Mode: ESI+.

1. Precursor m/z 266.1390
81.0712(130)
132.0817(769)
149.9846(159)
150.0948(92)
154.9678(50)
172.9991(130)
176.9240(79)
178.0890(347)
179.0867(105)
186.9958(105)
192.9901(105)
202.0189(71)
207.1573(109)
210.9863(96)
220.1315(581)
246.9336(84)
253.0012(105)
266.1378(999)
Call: Tentative composition C14H20NO4+. Retention 125 s.

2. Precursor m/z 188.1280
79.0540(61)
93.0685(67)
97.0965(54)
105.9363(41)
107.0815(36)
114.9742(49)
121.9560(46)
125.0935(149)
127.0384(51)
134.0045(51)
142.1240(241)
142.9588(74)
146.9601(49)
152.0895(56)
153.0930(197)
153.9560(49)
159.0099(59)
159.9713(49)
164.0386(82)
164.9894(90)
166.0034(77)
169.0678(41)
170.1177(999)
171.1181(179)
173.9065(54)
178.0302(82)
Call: Ion C9H18NO3+, likely [M+H]+ of C9H17NO3; structure open. This scan alone may not settle the call. Estimated probability 0.74. Retention 127 s.
Fragment ions: 170.1177: C9H16NO2+; 93.0685: C7H9+; 79.0540: C6H7+

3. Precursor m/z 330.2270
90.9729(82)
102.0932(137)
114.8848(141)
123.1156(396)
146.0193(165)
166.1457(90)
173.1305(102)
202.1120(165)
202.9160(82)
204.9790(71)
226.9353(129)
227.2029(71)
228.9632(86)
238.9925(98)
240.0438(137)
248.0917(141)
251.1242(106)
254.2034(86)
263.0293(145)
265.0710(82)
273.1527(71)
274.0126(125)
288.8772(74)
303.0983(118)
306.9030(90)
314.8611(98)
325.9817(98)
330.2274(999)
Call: Tentative composition C17H32NO5+. Retention 127 s.

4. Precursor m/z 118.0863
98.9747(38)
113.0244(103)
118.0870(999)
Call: Tentative composition C5H12NO2+. Retention 130 s.

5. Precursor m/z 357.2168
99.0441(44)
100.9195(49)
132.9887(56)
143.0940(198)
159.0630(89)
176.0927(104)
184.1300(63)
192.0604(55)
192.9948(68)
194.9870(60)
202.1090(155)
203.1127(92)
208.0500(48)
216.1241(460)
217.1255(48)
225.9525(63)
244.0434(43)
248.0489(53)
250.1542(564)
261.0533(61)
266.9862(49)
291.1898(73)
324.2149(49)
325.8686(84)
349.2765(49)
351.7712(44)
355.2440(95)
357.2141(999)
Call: Tentative composition C21H29N2O3+. Estimated probability 0.59. Retention 135 s.
Fragment ions: 357.2141: C21H29N2O3+ precursor; 250.1542: C15H22O3+•; 216.1241: C13H16N2O+•; 202.1090: C12H14N2O+•; 176.0927: C10H12N2O+•; 99.0441: C5H7O2+

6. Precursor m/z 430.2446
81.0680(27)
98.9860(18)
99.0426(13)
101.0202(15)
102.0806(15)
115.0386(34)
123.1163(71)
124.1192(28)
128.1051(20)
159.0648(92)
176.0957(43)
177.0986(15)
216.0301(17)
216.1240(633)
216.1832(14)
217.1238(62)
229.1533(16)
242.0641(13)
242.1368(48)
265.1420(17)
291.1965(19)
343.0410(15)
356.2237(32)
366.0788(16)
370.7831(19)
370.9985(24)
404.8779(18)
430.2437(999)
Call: Not annotated. Retention 136 s.

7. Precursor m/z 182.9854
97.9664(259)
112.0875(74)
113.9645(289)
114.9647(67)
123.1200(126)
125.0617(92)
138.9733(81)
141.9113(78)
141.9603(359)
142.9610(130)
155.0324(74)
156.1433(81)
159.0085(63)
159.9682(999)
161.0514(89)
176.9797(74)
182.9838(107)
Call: Reads as inorganic or metal-containing ion. Estimated probability 0.80. Retention 141 s.

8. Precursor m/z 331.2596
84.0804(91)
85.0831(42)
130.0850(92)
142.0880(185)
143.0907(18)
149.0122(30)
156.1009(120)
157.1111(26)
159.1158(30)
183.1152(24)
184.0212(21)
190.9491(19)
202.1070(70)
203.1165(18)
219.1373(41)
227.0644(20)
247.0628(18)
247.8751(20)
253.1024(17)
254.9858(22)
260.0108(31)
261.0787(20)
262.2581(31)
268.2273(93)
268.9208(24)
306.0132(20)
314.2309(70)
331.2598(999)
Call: Neutral losses: NH3 to 314.2309. Retention 146 s.

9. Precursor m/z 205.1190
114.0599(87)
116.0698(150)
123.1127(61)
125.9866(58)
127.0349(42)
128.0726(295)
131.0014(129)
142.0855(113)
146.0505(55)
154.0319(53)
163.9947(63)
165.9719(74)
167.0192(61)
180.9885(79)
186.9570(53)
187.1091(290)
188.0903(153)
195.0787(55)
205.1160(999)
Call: Composition C8H17N2O4+; not identified further. This scan alone may not settle the call. Retention 147 s.

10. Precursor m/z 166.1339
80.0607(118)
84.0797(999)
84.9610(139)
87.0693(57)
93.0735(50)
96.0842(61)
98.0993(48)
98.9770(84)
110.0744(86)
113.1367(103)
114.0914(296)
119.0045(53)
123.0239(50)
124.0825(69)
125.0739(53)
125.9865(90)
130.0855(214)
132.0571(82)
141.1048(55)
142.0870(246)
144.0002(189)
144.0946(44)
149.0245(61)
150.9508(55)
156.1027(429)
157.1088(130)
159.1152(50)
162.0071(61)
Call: Tentative composition C9H16N3+. Much of the strong signal is not assigned to this ion. Retention 147 s.

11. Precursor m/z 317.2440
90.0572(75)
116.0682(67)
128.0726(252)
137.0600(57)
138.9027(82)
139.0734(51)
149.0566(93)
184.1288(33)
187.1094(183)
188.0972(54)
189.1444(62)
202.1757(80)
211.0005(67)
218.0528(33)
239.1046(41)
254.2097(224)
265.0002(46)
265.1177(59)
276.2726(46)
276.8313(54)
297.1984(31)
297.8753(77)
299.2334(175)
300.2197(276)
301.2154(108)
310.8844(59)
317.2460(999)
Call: Neutral losses: H2O to 299.2334. Retention 147 s.

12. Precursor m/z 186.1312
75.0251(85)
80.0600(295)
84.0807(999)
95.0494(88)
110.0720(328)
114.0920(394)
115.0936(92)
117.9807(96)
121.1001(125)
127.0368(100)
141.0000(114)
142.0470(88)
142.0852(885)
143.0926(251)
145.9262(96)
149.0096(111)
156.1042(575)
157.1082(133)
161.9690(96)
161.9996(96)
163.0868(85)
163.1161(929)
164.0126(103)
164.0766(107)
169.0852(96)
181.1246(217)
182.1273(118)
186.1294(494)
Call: No confident match or formula. Retention 147 s.

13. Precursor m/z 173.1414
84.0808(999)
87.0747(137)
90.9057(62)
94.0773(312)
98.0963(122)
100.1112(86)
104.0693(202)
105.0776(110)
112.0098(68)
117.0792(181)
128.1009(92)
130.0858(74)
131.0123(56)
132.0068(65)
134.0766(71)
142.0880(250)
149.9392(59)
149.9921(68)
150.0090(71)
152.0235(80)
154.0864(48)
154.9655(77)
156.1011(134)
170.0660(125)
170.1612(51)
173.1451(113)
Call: Neutral losses: C4H8 to 117.0792, C5H8 to 105.0776. Retention 148 s.

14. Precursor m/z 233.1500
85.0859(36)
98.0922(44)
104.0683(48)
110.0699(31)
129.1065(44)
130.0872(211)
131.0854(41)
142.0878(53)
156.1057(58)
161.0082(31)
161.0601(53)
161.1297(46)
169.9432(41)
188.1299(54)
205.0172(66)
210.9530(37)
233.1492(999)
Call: Tentative composition C10H21N2O4+. Retention 148 s.

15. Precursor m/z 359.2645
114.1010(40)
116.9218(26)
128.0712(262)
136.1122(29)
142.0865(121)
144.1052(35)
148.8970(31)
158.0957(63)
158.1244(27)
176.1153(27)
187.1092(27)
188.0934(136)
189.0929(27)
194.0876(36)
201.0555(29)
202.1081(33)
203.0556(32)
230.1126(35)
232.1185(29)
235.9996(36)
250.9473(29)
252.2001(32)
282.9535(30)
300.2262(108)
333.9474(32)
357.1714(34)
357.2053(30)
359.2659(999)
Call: Ranked ion formulas (unconfirmed): C17H35N4O4+, score 0.21. Retention 149 s.

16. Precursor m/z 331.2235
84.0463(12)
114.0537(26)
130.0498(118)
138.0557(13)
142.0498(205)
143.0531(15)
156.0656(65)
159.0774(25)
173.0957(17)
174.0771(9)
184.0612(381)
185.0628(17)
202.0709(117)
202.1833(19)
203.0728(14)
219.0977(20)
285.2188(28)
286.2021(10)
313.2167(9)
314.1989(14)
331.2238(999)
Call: Ion C16H31N2O5+, likely [M+H]+ of C16H30N2O5; structure open. Likely class: Carboxylic acids and derivatives. Estimated probability 0.92. Retention 159 s.
Possible structures for C16H30N2O5 [M+H]+ (probability): 0.10 CCCCC(CC)COC(=O)CCNC(CCC(N)=O)C(=O)O (in silico); 0.03 CCCCCCCCOC(=O)CCNC(CCC(N)=O)C(=O)O (in silico); 0.87 other
Fragment ions: 331.2238: C16H31N2O5+ precursor; 219.0977: C8H15N2O5+; 202.0709: C8H12NO5+; 173.0957: C12H13O+; 156.0656: C7H10NO3+; 142.0498: C6H8NO3+; 130.0498: C5H8NO3+; 114.0537: C5H8NO2+

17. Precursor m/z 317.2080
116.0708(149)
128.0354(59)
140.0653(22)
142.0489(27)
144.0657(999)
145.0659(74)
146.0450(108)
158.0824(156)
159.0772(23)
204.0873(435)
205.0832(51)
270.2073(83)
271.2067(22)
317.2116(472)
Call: No annotation. Retention 159 s.

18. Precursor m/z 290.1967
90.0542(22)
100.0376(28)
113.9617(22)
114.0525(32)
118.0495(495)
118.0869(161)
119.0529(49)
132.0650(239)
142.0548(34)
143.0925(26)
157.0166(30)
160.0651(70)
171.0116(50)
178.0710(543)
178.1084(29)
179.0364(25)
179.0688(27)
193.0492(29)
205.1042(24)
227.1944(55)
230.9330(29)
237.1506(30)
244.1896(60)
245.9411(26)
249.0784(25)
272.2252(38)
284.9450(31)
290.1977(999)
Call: Neutral losses: CH2O2 to 244.1896. Ranked ion formulas (unconfirmed): C14H28NO5+, score 0.59. If right, neutral C14H27NO5, [M+H]+. Assuming C14H28NO5+: fragment formulas: 244.1896 C13H26NO3+, 178.0710 C6H12NO5+, 132.0650 C5H10NO3+, 118.0495 C4H8NO3+, 90.0542 C3H8NO2+. Retention 159 s.

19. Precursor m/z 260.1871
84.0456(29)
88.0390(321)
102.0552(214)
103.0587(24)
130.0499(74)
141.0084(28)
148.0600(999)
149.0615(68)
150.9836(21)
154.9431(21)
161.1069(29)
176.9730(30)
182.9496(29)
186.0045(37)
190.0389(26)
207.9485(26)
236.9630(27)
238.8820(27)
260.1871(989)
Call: Ranked ion formulas (unconfirmed): C13H26NO4+, score 0.32. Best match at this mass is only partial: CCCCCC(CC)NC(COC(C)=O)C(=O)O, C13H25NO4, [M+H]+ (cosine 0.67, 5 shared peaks). Retention 160 s.

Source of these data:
Species: Mus musculus
Mass spectrometer: Bruker impact HD (Q-TOF)
This injection: time: embryonic day 15.5
Dataset: Maternal and fetal metabolites during MIA (mosue) E15.5
